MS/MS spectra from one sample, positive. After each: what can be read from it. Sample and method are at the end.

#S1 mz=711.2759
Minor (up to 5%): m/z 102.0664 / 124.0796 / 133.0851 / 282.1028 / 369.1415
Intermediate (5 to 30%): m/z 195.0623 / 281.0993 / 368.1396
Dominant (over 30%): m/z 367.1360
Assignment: Best ion formula, uncertain: C32H48NaO16+. Elutes at 455 s.

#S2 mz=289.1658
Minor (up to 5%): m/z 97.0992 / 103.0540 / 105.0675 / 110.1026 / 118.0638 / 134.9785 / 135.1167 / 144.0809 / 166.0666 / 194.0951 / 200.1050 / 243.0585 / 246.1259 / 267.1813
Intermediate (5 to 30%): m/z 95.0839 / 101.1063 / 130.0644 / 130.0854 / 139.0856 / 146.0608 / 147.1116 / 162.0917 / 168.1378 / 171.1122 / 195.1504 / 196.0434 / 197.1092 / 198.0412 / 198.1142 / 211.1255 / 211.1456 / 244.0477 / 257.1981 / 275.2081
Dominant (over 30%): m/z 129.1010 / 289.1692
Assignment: By mass alone: 135.1167 C10H15+, 101.1063 C5H13N2+, 97.0992 C7H13+. Elutes at 409 s.

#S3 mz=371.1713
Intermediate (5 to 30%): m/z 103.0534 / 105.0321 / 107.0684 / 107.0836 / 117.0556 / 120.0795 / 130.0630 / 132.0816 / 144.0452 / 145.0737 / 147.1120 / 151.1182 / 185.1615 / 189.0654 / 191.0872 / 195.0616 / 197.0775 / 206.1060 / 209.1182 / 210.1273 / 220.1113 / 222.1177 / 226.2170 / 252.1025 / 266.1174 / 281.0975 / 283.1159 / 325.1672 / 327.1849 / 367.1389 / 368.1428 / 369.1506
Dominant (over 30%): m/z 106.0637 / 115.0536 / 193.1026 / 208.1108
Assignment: Mass differences fit CO2 to 327.1849, CH2O2 to 325.1672, C6H10O5 to 209.1182. Elutes at 474 s.

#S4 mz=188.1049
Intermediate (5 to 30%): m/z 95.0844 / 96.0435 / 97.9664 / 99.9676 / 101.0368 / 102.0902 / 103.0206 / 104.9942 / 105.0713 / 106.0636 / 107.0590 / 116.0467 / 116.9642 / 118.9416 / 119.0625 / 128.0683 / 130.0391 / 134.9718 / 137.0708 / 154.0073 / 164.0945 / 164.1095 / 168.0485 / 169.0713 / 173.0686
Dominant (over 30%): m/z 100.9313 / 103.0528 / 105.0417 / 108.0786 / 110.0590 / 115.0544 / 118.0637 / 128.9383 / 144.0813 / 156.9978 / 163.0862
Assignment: Best ion formula, uncertain: C12H14NO+. This scan alone may not settle the call. Much of the strong signal is not assigned to this ion. Elutes at 402 s.

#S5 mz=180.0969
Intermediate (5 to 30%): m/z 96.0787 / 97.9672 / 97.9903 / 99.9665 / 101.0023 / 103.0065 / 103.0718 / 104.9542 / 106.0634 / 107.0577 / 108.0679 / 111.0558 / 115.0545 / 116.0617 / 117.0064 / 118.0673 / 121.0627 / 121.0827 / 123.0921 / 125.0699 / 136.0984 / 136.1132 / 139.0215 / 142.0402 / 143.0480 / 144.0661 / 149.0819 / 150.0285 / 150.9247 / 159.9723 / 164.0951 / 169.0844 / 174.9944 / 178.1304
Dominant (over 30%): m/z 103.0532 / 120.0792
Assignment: No confident match or formula. Elutes at 454 s.

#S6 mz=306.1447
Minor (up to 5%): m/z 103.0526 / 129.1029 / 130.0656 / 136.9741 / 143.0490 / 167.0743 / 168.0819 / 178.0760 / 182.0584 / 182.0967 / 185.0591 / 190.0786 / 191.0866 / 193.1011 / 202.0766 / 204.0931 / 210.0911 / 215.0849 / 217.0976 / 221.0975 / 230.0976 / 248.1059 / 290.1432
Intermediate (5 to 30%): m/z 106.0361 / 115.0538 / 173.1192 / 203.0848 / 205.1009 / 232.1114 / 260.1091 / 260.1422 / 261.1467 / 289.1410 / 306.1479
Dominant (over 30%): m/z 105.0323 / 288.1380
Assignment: Mass differences fit CH2O2 to 260.1422. Formula candidates: C20H20NO2+ (86% of fragment height). If right, neutral C20H19NO2, [M+H]+. Under C20H20NO2+: assigned ions: 288.1380 C20H18NO+, 260.1422 C19H18N+, 232.1114 C17H14N+, 230.0976 C17H12N+, 217.0976 C17H13+, 215.0849 C17H11+, 205.1009 C16H13+, 203.0848 C16H11+, 182.0967 C13H12N+, 115.0538 C9H7+, 105.0323 C7H5O+. Elutes at 467 s.

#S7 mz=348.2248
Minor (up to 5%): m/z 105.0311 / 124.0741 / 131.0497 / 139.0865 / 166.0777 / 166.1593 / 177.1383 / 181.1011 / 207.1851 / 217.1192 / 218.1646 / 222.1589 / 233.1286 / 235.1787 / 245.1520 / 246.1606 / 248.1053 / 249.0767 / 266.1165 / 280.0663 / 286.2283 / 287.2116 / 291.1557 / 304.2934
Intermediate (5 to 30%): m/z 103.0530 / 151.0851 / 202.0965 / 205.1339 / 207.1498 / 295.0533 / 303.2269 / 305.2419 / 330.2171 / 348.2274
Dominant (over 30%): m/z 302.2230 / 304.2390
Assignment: Formula candidates: C19H30N3O3+ (89% of fragment height). If right, neutral C19H29N3O3, [M+H]+. Under C19H30N3O3+: main product ions: 330.2171 C19H28N3O2+, 304.2390 C18H30N3O+, 302.2230 C18H28N3O+, 287.2116 C18H27N2O+, 286.2283 C18H28N3+, 246.1606 C14H20N3O+, 207.1851 C13H23N2+, 207.1498 C12H19N2O+, 205.1339 C12H17N2O+, 202.0965 C11H12N3O+, 166.1593 C11H20N+, 151.0851 C8H11N2O+, 139.0865 C7H11N2O+, 103.0530 C8H7+. Elutes at 478 s.

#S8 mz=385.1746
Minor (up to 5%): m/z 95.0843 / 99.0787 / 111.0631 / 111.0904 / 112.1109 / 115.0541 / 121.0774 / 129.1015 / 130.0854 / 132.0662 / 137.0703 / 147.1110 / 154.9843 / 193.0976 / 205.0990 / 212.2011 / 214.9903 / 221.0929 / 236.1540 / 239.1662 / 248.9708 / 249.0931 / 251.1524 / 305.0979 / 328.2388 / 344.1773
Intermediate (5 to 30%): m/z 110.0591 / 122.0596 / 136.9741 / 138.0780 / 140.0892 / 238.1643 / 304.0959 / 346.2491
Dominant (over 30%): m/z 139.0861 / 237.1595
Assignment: Formula candidates: C21H25N2O5+ (80% of fragment height). Elutes at 413 s.

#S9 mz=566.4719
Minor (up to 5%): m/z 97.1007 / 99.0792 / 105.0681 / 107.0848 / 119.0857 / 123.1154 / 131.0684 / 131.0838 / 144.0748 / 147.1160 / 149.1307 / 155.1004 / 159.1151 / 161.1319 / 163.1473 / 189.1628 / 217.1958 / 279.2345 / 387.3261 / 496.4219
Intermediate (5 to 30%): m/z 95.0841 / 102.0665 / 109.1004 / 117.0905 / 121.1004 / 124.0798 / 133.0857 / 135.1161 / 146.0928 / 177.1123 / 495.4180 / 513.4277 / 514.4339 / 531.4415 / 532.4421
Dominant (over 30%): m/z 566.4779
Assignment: C34H64NO5+; most likely C34H60O5 as [M+NH4]+. No structure assigned. Elutes at 550 s.
Peak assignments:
566.4779 = C34H64NO5+ precursor
531.4415 = C34H59O4+ (H2O + NH3 lost)
513.4277 = C34H57O3+ (2 H2O + NH3 lost)
495.4180 = C34H55O2+ (H9NO3 lost)
217.1958 = C16H25+
189.1628 = C14H21+
163.1473 = C12H19+
161.1319 = C12H17+
159.1151 = C12H15+
149.1307 = C11H17+
147.1160 = C11H15+
135.1161 = C10H15+
131.0838 = C10H11+
131.0684 = C6H11O3+
123.1154 = C9H15+
121.1004 = C9H13+
119.0857 = C9H11+
117.0905 = C6H13O2+
109.1004 = C8H13+
107.0848 = C8H11+
105.0681 = C8H9+
99.0792 = C6H11O+
97.1007 = C7H13+
95.0841 = C7H11+

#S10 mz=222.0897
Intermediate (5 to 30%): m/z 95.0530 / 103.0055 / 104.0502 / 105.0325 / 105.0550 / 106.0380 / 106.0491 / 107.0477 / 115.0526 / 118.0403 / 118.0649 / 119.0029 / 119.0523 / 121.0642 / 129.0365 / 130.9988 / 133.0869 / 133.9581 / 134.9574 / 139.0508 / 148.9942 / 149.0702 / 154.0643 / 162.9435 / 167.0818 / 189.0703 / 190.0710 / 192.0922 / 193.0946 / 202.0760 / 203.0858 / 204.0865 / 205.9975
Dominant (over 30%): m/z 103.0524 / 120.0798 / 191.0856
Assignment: Formula candidates: C15H12NO+ (65% of fragment height). If right, neutral C15H11NO, [M+H]+. Under C15H12NO+: assigned ions: 154.0643 C11H8N+, 118.0649 C8H8N+, 115.0526 C9H7+, 107.0477 C7H7O+, 105.0325 C7H5O+, 104.0502 C7H6N+, 103.0524 C8H7+. Elutes at 416 s.

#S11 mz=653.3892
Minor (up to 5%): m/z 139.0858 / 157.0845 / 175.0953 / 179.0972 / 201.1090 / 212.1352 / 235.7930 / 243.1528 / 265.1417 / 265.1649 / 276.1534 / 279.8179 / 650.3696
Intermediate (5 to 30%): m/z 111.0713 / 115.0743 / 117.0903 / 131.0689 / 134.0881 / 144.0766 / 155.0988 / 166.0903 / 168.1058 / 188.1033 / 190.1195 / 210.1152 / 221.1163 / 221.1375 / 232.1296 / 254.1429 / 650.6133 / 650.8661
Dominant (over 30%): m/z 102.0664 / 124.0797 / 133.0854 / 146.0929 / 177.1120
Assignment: Best ion formula, uncertain: C28H61O16+. This ion alone may not settle the call. Elutes at 463 s.
Peak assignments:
265.1417 = C15H21O4+
221.1375 = C10H21O5+
221.1163 = C13H17O3+
177.1120 = C8H17O4+
157.0845 = C8H13O3+
131.0689 = C6H11O3+
117.0903 = C6H13O2+
115.0743 = C6H11O2+

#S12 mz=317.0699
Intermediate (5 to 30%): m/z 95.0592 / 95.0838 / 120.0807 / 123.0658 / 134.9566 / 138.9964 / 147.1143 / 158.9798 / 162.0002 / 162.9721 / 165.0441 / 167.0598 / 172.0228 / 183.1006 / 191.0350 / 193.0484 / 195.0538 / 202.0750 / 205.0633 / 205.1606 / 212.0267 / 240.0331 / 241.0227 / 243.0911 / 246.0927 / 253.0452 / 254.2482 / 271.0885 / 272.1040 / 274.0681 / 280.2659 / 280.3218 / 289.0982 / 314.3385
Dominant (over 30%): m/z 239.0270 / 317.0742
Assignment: Best ion formula, uncertain: C19H13N2OS+. This ion alone may not settle the call. Elutes at 512 s.

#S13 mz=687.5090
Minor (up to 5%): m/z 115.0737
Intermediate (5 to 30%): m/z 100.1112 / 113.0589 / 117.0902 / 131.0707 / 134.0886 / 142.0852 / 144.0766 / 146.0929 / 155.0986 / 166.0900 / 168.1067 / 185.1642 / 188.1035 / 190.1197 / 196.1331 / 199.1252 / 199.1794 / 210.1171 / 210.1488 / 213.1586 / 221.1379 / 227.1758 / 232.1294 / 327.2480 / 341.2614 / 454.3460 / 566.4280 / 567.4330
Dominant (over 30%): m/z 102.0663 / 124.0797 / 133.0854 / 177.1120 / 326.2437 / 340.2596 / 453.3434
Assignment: C38H67N6O5+; most likely C38H66N6O5 as [M+H]+. No structure assigned. This scan alone may not settle the call. Elutes at 494 s.
Peak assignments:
213.1586 = C11H21N2O2+
210.1488 = C12H20NO2+
210.1171 = C5H16N5O4+
199.1794 = C11H23N2O+
196.1331 = C11H18NO2+
185.1642 = C10H21N2O+
144.0766 = C5H10N3O2+
142.0852 = C7H12NO2+
131.0707 = C6H11O3+
117.0902 = C6H13O2+
113.0589 = C6H9O2+
102.0663 = C3H8N3O+
100.1112 = C6H14N+
Chance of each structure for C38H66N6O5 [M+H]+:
CC(C)C(NC(=O)C(C(C)C)N(C)C)C(=O)N(C)C(C(=O)N(C)C(C(=O)N(C)C(C(=O)NCCc1ccccc1)C(C)C)C(C)C)C(C)C (in silico) (9%)
CNC(CC(C)C)C(=O)NC(C(=O)N(C)C(C(=O)N(C)C(C(=O)N(C)C(C(=O)NCCc1ccccc1)C(C)C)C(C)C)C(C)C)C(C)C (7%)
something else (84%)

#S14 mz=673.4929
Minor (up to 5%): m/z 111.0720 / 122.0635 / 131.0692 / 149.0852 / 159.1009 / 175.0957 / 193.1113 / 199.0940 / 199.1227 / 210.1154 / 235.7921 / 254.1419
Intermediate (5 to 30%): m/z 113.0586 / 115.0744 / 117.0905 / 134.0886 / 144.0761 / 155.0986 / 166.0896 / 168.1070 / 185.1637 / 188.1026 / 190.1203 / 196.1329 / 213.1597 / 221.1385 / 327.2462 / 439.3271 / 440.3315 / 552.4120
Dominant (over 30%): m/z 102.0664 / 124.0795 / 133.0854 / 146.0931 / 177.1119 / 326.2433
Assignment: Tentatively CNC(C(=O)NC(C(=O)N(C)C(C(=O)N(C)C(C(=O)N(C)C(C(=O)NCCc1ccccc1)C(C)C)C(C)C)C(C)C)C(C)C)C(C)C or a related isomer (C37H64N6O5, [M+H]+). Elutes at 482 s.
Peak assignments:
213.1597 = C11H21N2O2+
196.1329 = C11H18NO2+
190.1203 = C12H16NO+
188.1026 = C7H14N3O3+
185.1637 = C10H21N2O+
144.0761 = C5H10N3O2+
131.0692 = C6H11O3+
117.0905 = C6H13O2+
115.0744 = C6H11O2+
113.0586 = C6H9O2+
102.0664 = C3H8N3O+
Chance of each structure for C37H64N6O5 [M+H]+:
CNC(C(=O)NC(C(=O)N(C)C(C(=O)N(C)C(C(=O)N(C)C(C(=O)NCCc1ccccc1)C(C)C)C(C)C)C(C)C)C(C)C)C(C)C (32%)
something else (68%)

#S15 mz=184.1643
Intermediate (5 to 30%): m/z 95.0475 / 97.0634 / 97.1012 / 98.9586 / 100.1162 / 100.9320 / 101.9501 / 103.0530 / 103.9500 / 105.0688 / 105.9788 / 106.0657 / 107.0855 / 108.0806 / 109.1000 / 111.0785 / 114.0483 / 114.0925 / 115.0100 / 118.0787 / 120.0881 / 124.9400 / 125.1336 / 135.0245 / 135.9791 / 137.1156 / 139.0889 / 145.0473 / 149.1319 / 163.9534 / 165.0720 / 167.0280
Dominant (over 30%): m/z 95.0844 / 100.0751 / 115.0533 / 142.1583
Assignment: No confident match or formula. Elutes at 500 s.

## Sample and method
Organism: Photorhabdus or Xenorhabdus
Acquired on: impact
Preparation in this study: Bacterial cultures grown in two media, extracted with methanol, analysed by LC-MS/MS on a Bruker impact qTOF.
Material: bacterial culture extract
Method: Bruker impact qTOF LC-MS/MS
Extract: methanol
Title: PhotoXeno Thai screen
Accession: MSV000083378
